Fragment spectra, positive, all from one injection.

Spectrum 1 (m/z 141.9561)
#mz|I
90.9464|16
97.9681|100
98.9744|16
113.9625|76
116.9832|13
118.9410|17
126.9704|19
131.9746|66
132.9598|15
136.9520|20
Reads as inorganic or metal-containing ion. Estimated probability 0.80. Observed at 900 s.

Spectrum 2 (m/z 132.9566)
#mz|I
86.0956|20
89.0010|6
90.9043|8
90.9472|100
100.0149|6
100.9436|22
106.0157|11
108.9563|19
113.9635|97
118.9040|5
Reads as inorganic or metal-containing ion. Estimated probability 0.80. Observed at 901 s.

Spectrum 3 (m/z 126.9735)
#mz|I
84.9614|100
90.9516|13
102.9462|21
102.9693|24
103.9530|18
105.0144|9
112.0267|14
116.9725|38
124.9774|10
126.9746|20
Reads as inorganic or metal-containing ion. Estimated probability 0.65. Observed at 902 s.

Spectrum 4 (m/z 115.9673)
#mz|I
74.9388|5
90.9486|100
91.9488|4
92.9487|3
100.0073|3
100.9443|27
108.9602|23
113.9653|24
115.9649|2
Reads as inorganic or metal-containing ion. Estimated probability 0.80. Observed at 902 s.

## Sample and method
Sample origin: Mus musculus
Instrument: maXis
Health: autism spectrum disorder model
Dataset: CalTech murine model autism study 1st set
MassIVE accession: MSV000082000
